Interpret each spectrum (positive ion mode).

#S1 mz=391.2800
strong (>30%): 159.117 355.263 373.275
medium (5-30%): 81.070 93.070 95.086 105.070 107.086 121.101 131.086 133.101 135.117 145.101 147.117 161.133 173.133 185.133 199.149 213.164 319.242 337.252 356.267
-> Low-mass fragments fit 173.133 C13H17+, 161.133 C12H17+, 159.117 C12H15+, 147.117 C11H15+, 145.101 C11H13+, 135.117 C10H15+, 133.101 C10H13+, 131.086 C10H11+, 121.101 C9H13+, 107.086 C8H11+, 105.070 C8H9+, 95.086 C7H11+, 93.070 C7H9+, 81.070 C6H9+. RT = 4.7 min

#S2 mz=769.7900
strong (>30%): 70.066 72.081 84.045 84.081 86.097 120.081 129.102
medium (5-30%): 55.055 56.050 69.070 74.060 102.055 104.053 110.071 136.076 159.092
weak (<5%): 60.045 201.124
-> Low-mass fragments fit 159.092 C10H11N2+, 129.102 C6H13N2O+, 120.081 C8H10N+, 102.055 C4H8NO2+, 86.097 C5H12N+, 84.081 C5H10N+, 84.045 C4H6NO+, 74.060 C3H8NO+, 72.081 C4H10N+, 70.066 C4H8N+, 69.070 C5H9+, 56.050 C3H6N+, 55.055 C4H7+. RT = 4.7 min

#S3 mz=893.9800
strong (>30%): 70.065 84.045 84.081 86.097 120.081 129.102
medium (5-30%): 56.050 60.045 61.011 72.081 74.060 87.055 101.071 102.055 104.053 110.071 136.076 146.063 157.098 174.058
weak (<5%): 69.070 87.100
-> Low-mass fragments fit 136.076 C8H10NO+, 120.081 C8H10N+, 110.071 C5H8N3+, 102.055 C4H8NO2+, 101.071 C4H9N2O+, 87.055 C3H7N2O+, 86.097 C5H12N+, 84.081 C5H10N+, 84.045 C4H6NO+, 74.060 C3H8NO+, 72.081 C4H10N+, 70.065 C4H8N+, 60.045 C2H6NO+, 56.050 C3H6N+. RT = 4.7 min

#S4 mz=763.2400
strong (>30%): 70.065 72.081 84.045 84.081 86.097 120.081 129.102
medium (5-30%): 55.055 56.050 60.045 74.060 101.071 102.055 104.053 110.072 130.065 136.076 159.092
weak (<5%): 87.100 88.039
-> Low-mass fragments fit 159.092 C10H11N2+, 136.076 C8H10NO+, 130.065 C9H8N+, 129.102 C6H13N2O+, 120.081 C8H10N+, 102.055 C4H8NO2+, 101.071 C4H9N2O+, 86.097 C5H12N+, 84.081 C5H10N+, 84.045 C4H6NO+, 74.060 C3H8NO+, 72.081 C4H10N+, 70.065 C4H8N+, 60.045 C2H6NO+, 56.050 C3H6N+, 55.055 C4H7+. RT = 4.8 min

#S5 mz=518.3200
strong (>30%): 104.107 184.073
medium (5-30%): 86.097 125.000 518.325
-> Low-mass fragments fit 104.107 C5H14NO+, 86.097 C5H12N+. RT = 5.0 min

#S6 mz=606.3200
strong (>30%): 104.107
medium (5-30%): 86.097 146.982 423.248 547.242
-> Ion formula probably C30H50NNaO8P+. A better scan would help confirm this. RT = 5.0 min.
Peak assignments: 86.097 C5H12N+; 104.107 C5H14NO+; 146.982 C2H5NaO4P+; 423.248 C18H41NaO7P+ (loss of C12H9NO); 547.242 C27H41NaO8P+ (loss of C3H9N)

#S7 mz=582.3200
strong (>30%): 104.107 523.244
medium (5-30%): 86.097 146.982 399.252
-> Tentatively the lipid PC 20:3 (C28H50NO8P, [M+Na]+). RT = 5.0 min.
Peak assignments: 86.097 C5H12N+; 104.107 C5H14NO+; 146.982 C2H5NaO4P+; 523.244 C25H41NaO8P+ (loss of C3H9N)

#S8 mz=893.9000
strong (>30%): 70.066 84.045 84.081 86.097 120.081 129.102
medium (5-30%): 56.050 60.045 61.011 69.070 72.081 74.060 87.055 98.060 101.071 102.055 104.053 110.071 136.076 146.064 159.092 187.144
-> Low-mass fragments fit 159.092 C10H11N2+, 120.081 C8H10N+, 110.071 C5H8N3+, 102.055 C4H8NO2+, 101.071 C4H9N2O+, 98.060 C5H8NO+, 87.055 C3H7N2O+, 86.097 C5H12N+, 84.081 C5H10N+, 84.045 C4H6NO+, 74.060 C3H8NO+, 72.081 C4H10N+, 70.066 C4H8N+, 69.070 C5H9+, 60.045 C2H6NO+, 56.050 C3H6N+. RT = 5.1 min

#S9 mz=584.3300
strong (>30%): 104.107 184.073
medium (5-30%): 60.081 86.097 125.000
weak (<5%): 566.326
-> Low-mass fragments fit 104.107 C5H14NO+, 86.097 C5H12N+, 60.081 C3H10N+. RT = 5.1 min

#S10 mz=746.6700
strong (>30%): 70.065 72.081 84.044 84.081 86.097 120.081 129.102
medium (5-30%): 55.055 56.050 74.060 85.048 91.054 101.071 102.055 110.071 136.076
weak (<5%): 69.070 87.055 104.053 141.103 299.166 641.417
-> Low-mass fragments fit 120.081 C8H10N+, 110.071 C5H8N3+, 102.055 C4H8NO2+, 101.071 C4H9N2O+, 91.054 C7H7+, 86.097 C5H12N+, 84.081 C5H10N+, 84.044 C4H6NO+, 74.060 C3H8NO+, 72.081 C4H10N+, 70.065 C4H8N+, 56.050 C3H6N+, 55.055 C4H7+. RT = 5.2 min

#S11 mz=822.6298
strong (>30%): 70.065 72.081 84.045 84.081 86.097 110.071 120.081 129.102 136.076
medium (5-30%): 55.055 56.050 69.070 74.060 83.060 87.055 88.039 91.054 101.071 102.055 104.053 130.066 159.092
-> Low-mass fragments fit 159.092 C10H11N2+, 130.066 C9H8N+, 120.081 C8H10N+, 110.071 C5H8N3+, 102.055 C4H8NO2+, 101.071 C4H9N2O+, 91.054 C7H7+, 88.039 C3H6NO2+, 87.055 C3H7N2O+, 86.097 C5H12N+, 84.081 C5H10N+, 84.045 C4H6NO+, 83.060 C4H7N2+, 74.060 C3H8NO+, 72.081 C4H10N+, 70.065 C4H8N+, 69.070 C5H9+, 56.050 C3H6N+, 55.055 C4H7+. RT = 5.2 min

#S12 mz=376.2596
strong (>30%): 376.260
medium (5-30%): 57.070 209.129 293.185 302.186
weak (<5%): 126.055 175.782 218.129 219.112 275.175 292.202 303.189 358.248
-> [M+H]+ of C21H33N3O3, probably CC(C)(C)C(=O)Nc1cc(NC(=O)C(C)(C)C)cc(NC(=O)C(C)(C)C)c1. RT = 5.2 min.
Peak assignments: 57.070 C4H9+ (piece *C(C)(C)C); 126.055 C6H8NO2+; 209.129 C11H17N2O2+ (loss of C10H17NO); 218.129 C12H16N3O+ (loss of C9H18O2); 219.112 C12H15N2O2+ (loss of C9H19NO); 275.175 C16H23N2O2+ (piece *c1cc(NC(=O)C(C)(C)C)cc(NC(=O)C(C)(C)C)c1); 292.202 C16H26N3O2+ (piece *Nc1cc(NC(=O)C(C)(C)C)cc(NC(=O)C(C)(C)C)c1); 293.185 C16H25N2O3+ (loss of C5H9N); 302.186 C17H24N3O2+ (loss of C4H10O); 358.248 C21H32N3O2+ (loss of H2O); 376.260 precursor
Possible structures for C21H33N3O3 [M+H]+ (probability): CC(C)(C)C(=O)Nc1cc(NC(=O)C(C)(C)C)cc(NC(=O)C(C)(C)C)c1 (0.74); none of these (0.26)

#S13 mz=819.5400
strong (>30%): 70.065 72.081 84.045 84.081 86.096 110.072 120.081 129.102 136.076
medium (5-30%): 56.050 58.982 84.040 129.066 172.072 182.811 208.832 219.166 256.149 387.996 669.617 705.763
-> Low-mass fragments fit 120.081 C8H10N+, 86.096 C5H12N+, 84.081 C5H10N+, 84.045 C4H6NO+, 72.081 C4H10N+, 70.065 C4H8N+, 56.050 C3H6N+. RT = 5.3 min

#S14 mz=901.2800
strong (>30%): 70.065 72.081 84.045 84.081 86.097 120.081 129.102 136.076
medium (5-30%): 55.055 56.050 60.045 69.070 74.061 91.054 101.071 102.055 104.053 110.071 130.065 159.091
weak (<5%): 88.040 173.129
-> Low-mass fragments fit 159.091 C10H11N2+, 136.076 C8H10NO+, 130.065 C9H8N+, 120.081 C8H10N+, 110.071 C5H8N3+, 102.055 C4H8NO2+, 101.071 C4H9N2O+, 91.054 C7H7+, 86.097 C5H12N+, 84.081 C5H10N+, 84.045 C4H6NO+, 74.061 C3H8NO+, 72.081 C4H10N+, 70.065 C4H8N+, 69.070 C5H9+, 60.045 C2H6NO+, 56.050 C3H6N+, 55.055 C4H7+. RT = 5.3 min

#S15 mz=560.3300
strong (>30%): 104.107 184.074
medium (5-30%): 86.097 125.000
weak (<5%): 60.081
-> Ion formula probably C26H52NNaO8P+. This ion alone may not settle the call. RT = 5.3 min.
Peak assignments: 60.081 C3H10N+; 86.097 C5H12N+; 104.107 C5H14NO+

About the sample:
Organism or sample type: Mus musculus
Acquired on: Q Exactive
Run details: extract: methanol-water (1:1); material: liver; method: reverse phase C18, positive ESI, Q Exactive
Title: ABX 3D Mouse Plates 1-16
